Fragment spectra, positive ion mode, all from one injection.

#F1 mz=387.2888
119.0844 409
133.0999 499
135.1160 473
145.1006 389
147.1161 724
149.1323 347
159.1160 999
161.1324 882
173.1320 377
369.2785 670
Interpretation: Likely COC(=O)CCC(C)C1CCC2C3C(O)C(O)C4CC(O)CCC4(C)C3CCC12C or a close isomer (C25H42O5, [M+H-2H2O]+). Class: Steroids and steroid derivatives. Confidence 0.83. Retention time: 6.1 min.
Candidates, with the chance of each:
COC(=O)CCC(C)C1CCC2C3C(O)C(O)C4CC(O)CCC4(C)C3CCC12C as [M+H-2H2O]+ (0.23)
COC(=O)CCC(C)C1CCC2C3C(O)CC4(O)CC(O)CCC4(C)C3CCC12C as [M+H-2H2O]+ (0.08)
COC(=O)CCC(C)C1CCC2C3CC(=O)C4CC(O)CCC4(C)C3CCC12C as [M+H-H2O]+ (0.04)
other (0.65)
Peak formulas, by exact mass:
119.0844 = C9H11+
133.0999 = C10H13+
135.1160 = C10H15+
145.1006 = C11H13+
147.1161 = C11H15+
149.1323 = C11H17+
159.1160 = C12H15+
161.1324 = C12H17+
173.1320 = C13H17+
369.2785 = C25H37O2+

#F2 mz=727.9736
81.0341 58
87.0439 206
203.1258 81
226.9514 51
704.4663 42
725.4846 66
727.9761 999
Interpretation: Low-mass fragments fit 87.0439 C4H7O2+, 81.0341 C5H5O+. No formula scored well. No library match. Retention time: 10.0 min.

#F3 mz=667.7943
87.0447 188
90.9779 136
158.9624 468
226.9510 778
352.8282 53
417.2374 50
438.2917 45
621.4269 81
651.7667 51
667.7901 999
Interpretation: Likely inorganic or metal-containing ion. This scan alone may not settle the call. Confidence 0.77. Retention time: 11.7 min.

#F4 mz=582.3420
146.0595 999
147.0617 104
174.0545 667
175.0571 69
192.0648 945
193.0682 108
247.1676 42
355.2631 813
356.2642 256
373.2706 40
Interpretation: Ion C34H48NO7+, likely [M+H]+ of C34H47NO7; structure open. This scan alone may not settle the call. Confidence 0.85. Retention time: 6.6 min.
Candidates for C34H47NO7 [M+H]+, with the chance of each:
CC(CCC(=O)O)C1CCC2C3C(O)CC4CC(OC(=O)CC5C(=O)Nc6ccccc65)CCC4(C)C3CC(O)C12C (in silico) (0.18)
other (0.82)
Peak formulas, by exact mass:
146.0595 = C9H8NO+
174.0545 = C10H8NO2+
192.0648 = C10H10NO3+
247.1676 = C16H23O2+
355.2631 = C24H35O2+

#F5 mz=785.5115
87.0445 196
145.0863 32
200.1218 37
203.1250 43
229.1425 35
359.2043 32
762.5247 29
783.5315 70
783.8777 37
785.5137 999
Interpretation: Low-mass fragments fit 145.0863 C7H13O3+, 87.0445 C4H7O2+. No formula scored well. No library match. Retention time: 10.3 min.

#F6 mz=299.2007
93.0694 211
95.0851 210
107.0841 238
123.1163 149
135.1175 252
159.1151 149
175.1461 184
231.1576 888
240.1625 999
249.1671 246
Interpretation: Low-mass fragments fit 123.1163 C9H15+, 95.0851 C7H11+, 93.0694 C7H9+. No formula scored well. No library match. Retention time: 7.7 min.

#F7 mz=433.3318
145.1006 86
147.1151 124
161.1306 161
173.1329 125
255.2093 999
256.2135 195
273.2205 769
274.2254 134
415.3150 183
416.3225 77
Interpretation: Tentatively Barbourgenin, CC1C2C(CC3C4CCC5CC(O)CCC5(C)C4CCC32C)OC12CCC(CO)CO2 or a related isomer (C27H44O4, [M+H]+). Confidence 0.50. Retention time: 7.5 min.
Peak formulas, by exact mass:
145.1006 = C11H13+
147.1151 = C11H15+
173.1329 = C13H17+
255.2093 = C19H27+
273.2205 = C19H29O+

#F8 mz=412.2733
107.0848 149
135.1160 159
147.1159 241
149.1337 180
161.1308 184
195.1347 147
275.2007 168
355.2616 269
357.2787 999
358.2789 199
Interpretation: Low-mass fragments fit 147.1159 C11H15+, 135.1160 C10H15+, 107.0848 C8H11+. No formula scored well. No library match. Retention time: 6.5 min.

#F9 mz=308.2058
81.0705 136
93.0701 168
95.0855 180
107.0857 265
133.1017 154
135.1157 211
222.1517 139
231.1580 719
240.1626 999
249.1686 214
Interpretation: Low-mass fragments fit 133.1017 C10H13+, 107.0857 C8H11+, 95.0855 C7H11+, 93.0701 C7H9+, 81.0705 C6H9+. No formula scored well. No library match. Retention time: 7.7 min.

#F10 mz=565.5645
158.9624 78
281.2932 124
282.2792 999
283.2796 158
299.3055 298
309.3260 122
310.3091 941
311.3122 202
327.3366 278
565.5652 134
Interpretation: Likely N-[2-(hexadecanoylamino)ethyl]octadecanamide, CCCCCCCCCCCCCCCCCC(=O)NCCNC(=O)CCCCCCCCCCCCCCC or a close isomer (C36H72N2O2, [M+H]+). Class: Fatty Acyls. Confidence 0.73. Retention time: 10.6 min.
Candidates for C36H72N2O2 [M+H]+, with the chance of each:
N-[2-(hexadecanoylamino)ethyl]octadecanamide, CCCCCCCCCCCCCCCCCC(=O)NCCNC(=O)CCCCCCCCCCCCCCC (0.73)
other (0.27)
Peak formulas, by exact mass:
281.2932 = C18H37N2+
282.2792 = C18H36NO+
299.3055 = C18H39N2O+
309.3260 = C20H41N2+
310.3091 = C20H40NO+
327.3366 = C20H43N2O+
565.5652 = C36H73N2O2+ precursor

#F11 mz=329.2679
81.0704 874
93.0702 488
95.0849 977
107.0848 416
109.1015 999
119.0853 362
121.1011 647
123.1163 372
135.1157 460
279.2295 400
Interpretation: Tentatively the lipid FA 18:1;O2 methyl ester (C19H36O4, [M+H]+). Confidence 0.59. Retention time: 6.9 min.
Peak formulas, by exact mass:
81.0704 = C6H9+
93.0702 = C7H9+
95.0849 = C7H11+
107.0848 = C8H11+
109.1015 = C8H13+
119.0853 = C9H11+
121.1011 = C9H13+
123.1163 = C9H15+
135.1157 = C10H15+
279.2295 = C18H31O2+

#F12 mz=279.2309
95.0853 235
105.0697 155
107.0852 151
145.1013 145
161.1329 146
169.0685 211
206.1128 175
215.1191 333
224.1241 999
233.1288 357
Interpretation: Tentative composition C18H31O2+. Some main peaks are unassigned, so the spectrum may be mixed. Retention time: 6.2 min.

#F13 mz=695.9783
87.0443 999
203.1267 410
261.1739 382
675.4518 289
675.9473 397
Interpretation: Likely inorganic or metal-containing ion. This scan alone may not settle the call. Confidence 0.67. Retention time: 9.8 min.

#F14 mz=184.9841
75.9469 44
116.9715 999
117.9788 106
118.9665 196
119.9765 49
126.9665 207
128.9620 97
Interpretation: Likely inorganic or metal-containing ion. Confidence 0.80. Retention time: 11.4 min.

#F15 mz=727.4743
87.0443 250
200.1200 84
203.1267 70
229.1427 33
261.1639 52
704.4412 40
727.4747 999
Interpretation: Low-mass fragments fit 87.0443 C4H7O2+. Candidate ion formulas, none certain: C36H72O12P+, score 0.12; C41H68NaO9+, score 0.09. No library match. Retention time: 9.9 min.

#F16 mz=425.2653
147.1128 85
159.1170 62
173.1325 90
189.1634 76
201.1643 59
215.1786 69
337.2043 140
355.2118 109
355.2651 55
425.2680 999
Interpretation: Tentative composition C25H38NaO4+. This scan alone may not settle the call. Confidence 0.75. Retention time: 7.2 min.
Peak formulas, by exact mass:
159.1170 = C12H15+
173.1325 = C13H17+
189.1634 = C14H21+
201.1643 = C15H21+
215.1786 = C16H23+
425.2680 = C25H38NaO4+ precursor

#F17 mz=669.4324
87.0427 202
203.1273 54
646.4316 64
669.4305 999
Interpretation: Tentative composition C40H61O8+. This scan alone may not settle the call. Confidence 0.62. Retention time: 9.6 min.
Peak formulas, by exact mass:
87.0427 = C4H7O2+
203.1273 = C10H19O4+
669.4305 = C40H61O8+ precursor

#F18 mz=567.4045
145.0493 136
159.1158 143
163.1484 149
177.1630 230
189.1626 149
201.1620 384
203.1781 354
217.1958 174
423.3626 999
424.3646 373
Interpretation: Tentative composition C36H55O5+. Confidence 0.88. Retention time: 8.2 min.
Candidates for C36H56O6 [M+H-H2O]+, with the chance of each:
CC1=C(O)C(=O)CC(OC2CC(C)(C)CC3C4=CCC5C6(C)CCC(O)C(C)(CO)C6CCC5(C)C4(C)CCC23C)O1 (0.14)
other (0.86)
Peak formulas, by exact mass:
145.0493 = C6H9O4+
159.1158 = C12H15+
163.1484 = C12H19+
177.1630 = C13H21+
189.1626 = C14H21+
201.1620 = C15H21+
203.1781 = C15H23+
217.1958 = C16H25+
423.3626 = C30H47O+

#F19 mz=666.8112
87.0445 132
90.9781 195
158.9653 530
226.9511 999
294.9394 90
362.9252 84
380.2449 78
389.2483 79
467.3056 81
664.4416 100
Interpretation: Likely inorganic or metal-containing ion. Confidence 0.80. Retention time: 11.7 min.

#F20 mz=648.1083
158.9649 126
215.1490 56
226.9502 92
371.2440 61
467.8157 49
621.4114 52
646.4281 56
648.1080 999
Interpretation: Likely inorganic or metal-containing ion. This scan alone may not settle the call. Confidence 0.76. Retention time: 11.4 min.

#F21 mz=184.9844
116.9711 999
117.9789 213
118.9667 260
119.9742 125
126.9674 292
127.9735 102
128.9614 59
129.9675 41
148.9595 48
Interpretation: Likely inorganic or metal-containing ion. Confidence 0.80. Retention time: 10.8 min.

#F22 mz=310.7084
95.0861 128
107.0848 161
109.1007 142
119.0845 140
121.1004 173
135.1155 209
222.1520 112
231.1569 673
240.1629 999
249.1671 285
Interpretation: Low-mass fragments fit 109.1007 C8H13+, 107.0848 C8H11+, 95.0861 C7H11+. No formula scored well. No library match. Retention time: 7.7 min.

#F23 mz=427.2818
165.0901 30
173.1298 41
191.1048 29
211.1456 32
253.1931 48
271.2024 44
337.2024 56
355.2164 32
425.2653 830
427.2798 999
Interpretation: Ion formula C25H40NaO4+; adduct and structure open. This ion alone may not settle the call. Retention time: 7.2 min.

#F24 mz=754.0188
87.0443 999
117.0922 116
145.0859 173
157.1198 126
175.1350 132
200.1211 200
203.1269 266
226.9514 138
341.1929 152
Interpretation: Low-mass fragments fit 145.0859 C7H13O3+, 87.0443 C4H7O2+. No formula scored well. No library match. Retention time: 10.1 min.

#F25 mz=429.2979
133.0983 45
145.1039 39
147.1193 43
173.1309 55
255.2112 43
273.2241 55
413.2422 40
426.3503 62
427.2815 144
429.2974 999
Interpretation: Tentative composition C25H42NaO4+. This ion alone may not settle the call. Retention time: 7.4 min.

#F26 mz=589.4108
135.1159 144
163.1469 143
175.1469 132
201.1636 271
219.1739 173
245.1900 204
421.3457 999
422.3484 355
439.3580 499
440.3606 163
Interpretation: Ion C35H57O7+, likely [M+H]+ of C35H56O7; structure open. Confidence 0.78. Retention time: 6.0 min.
Peak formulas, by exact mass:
135.1159 = C10H15+
163.1469 = C12H19+
175.1469 = C13H19+
201.1636 = C15H21+
219.1739 = C15H23O+
245.1900 = C17H25O+
421.3457 = C30H45O+
439.3580 = C30H47O2+

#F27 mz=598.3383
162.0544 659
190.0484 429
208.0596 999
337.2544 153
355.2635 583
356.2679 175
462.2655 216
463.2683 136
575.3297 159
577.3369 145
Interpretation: Candidate ion formulas, none certain: C31H52NO8S+, score 0.11. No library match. Retention time: 6.4 min.

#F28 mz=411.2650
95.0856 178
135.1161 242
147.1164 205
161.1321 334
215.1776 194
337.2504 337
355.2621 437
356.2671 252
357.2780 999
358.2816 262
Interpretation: Low-mass fragments fit 161.1321 C12H17+, 147.1164 C11H15+, 135.1161 C10H15+, 95.0856 C7H11+. No formula scored well. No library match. Retention time: 6.6 min.

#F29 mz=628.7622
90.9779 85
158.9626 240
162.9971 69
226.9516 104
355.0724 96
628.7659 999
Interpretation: Likely inorganic or metal-containing ion. Confidence 0.80. Retention time: 11.1 min.

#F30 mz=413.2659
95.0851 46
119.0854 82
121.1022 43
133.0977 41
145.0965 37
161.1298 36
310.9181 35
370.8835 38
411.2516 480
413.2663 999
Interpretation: Ion formula C24H38NaO4+; adduct and structure open. Retention time: 6.3 min.

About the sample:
Organism or sample type: Mus musculus
Acquired on: maXis
Preparation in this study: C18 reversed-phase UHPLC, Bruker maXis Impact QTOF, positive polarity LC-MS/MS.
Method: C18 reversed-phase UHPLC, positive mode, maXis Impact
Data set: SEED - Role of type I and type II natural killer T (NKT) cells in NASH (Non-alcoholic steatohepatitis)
